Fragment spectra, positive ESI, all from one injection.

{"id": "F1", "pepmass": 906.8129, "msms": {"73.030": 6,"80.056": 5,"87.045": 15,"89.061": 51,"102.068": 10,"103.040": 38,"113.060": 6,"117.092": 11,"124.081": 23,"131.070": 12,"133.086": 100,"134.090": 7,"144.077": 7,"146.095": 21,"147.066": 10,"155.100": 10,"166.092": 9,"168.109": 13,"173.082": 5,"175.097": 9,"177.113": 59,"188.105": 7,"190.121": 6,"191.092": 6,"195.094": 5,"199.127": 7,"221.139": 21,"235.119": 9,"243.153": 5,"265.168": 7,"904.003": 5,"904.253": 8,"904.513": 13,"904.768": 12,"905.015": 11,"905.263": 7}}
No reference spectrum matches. Formula: undetermined. Fragments with one fitting formula: 89.061 C4H9O2+, 87.045 C4H7O2+, 73.030 C3H5O2+. Possible markers: 89.061 (polyethylene glycol unit). Eluted at 4.9 min.

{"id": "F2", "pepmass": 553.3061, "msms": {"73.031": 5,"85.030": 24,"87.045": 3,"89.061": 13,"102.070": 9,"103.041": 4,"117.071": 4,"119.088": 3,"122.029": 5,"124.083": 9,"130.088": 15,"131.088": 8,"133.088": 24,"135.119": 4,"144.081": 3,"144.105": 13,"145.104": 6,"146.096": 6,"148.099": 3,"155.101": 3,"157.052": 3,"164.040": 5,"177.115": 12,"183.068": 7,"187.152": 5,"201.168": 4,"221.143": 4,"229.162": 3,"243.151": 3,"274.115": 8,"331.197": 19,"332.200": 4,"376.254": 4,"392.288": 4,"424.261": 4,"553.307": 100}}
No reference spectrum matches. Formula: undetermined. Mass differences fit C5H7NO3 to 424.261. Fragments with one fitting formula: 130.088 C6H12NO2+, 89.061 C4H9O2+, 85.030 C4H5O2+. Possible markers: 89.061 (polyethylene glycol unit). Eluted at 5.0 min.

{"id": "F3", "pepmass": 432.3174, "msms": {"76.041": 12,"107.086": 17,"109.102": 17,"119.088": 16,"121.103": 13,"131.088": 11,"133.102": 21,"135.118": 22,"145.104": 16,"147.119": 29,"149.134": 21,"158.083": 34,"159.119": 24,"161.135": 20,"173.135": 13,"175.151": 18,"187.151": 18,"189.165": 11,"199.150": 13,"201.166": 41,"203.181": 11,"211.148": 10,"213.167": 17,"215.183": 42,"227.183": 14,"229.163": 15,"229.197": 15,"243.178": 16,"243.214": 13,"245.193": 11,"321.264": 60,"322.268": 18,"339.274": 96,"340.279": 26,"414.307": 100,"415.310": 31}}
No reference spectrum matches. Tentative formulas, best first: C23H46NO4S+ 0.22. Mass differences fit H2O to 414.307. Fragments with one fitting formula: 149.134 C11H17+, 135.118 C10H15+, 109.102 C8H13+. Eluted at 5.0 min.

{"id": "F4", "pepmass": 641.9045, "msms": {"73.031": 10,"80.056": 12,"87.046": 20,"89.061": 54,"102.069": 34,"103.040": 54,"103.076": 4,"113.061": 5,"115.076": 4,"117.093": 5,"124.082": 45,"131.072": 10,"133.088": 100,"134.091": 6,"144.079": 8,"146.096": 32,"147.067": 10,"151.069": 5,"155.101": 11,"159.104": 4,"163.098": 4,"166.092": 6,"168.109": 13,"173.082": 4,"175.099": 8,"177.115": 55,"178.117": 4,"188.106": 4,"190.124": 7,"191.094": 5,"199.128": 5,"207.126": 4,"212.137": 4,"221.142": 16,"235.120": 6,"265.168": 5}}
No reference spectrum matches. Formula: undetermined. Fragments with one fitting formula: 89.061 C4H9O2+, 87.046 C4H7O2+. Possible markers: 89.061 (polyethylene glycol unit). Eluted at 5.0 min.

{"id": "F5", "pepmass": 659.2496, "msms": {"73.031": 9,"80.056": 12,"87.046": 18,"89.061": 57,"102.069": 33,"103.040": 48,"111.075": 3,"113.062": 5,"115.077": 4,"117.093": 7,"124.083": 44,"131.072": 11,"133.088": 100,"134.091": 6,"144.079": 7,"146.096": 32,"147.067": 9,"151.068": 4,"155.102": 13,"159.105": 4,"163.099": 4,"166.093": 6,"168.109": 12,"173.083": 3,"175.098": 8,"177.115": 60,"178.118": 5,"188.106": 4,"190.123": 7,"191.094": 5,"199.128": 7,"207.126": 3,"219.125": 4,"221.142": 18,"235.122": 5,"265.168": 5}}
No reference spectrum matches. Formula: undetermined. Fragments with one fitting formula: 117.093 C6H13O2+, 89.061 C4H9O2+, 87.046 C4H7O2+. Possible markers: 89.061 (polyethylene glycol unit). Eluted at 5.0 min.

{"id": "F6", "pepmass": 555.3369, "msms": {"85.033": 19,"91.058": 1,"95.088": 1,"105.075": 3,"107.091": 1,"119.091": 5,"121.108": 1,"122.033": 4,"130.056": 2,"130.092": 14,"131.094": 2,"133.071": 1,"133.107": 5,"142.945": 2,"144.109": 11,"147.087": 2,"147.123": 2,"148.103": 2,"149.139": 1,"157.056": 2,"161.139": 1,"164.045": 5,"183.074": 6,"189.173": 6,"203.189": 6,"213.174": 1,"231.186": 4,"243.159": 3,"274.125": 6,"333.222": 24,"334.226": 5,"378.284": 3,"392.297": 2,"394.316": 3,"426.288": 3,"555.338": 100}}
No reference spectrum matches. Formula: undetermined. Fragments with one fitting formula: 161.139 C6H17N4O+, 149.139 C5H17N4O+. Eluted at 5.2 min.

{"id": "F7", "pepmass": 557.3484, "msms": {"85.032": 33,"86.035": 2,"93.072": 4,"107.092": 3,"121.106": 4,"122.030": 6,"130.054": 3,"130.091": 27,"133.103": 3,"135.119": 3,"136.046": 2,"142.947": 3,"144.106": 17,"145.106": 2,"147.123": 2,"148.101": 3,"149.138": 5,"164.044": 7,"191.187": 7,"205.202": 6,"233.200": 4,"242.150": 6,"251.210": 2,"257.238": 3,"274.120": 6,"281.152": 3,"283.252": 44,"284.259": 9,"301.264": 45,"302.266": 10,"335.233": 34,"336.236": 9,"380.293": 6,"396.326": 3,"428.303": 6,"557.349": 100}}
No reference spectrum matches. Formula: undetermined. Mass differences fit C5H7NO3 to 428.303. Fragments with one fitting formula: 93.072 C7H9+. Eluted at 5.5 min.

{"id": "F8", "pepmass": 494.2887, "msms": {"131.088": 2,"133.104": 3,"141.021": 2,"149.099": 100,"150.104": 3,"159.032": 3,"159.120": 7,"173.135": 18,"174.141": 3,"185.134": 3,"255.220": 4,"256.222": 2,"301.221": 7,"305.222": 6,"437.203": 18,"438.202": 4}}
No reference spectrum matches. Tentative formulas, best first: C27H44NO5S+ 0.08. Eluted at 5.8 min.

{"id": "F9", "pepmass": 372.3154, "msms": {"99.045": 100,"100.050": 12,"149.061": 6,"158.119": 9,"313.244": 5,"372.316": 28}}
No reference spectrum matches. Tentative formulas, best first: C21H42NO4+ 0.31. Fragments with one fitting formula: 158.119 C8H16NO2+. Eluted at 6.3 min.

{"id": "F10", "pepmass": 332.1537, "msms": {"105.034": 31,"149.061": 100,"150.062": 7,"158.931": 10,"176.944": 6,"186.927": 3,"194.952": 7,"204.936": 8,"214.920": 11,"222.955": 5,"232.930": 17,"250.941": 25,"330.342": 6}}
Likely Diethylene glycol dibenzoate, O=C(OCCOCCOC(=O)c1ccccc1)c1ccccc1 (C18H18O5, [M+NH4]+). Confidence 0.87. Eluted at 6.6 min.
Chance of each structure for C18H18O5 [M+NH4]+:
87% Diethylene glycol dibenzoate, O=C(OCCOCCOC(=O)c1ccccc1)c1ccccc1
4% 1-(1-benzoyloxyethoxy)ethyl benzoate, CC(OC(=O)c1ccccc1)OC(C)OC(=O)c1ccccc1
9% none of these

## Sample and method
Source: Homo sapiens
MS platform: impact
Preparation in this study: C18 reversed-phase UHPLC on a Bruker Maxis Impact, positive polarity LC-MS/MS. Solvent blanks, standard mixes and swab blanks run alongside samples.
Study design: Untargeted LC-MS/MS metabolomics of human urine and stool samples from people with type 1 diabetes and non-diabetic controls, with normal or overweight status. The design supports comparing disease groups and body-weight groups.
Material: Urine
Clinical group: type 1 diabetes
Method: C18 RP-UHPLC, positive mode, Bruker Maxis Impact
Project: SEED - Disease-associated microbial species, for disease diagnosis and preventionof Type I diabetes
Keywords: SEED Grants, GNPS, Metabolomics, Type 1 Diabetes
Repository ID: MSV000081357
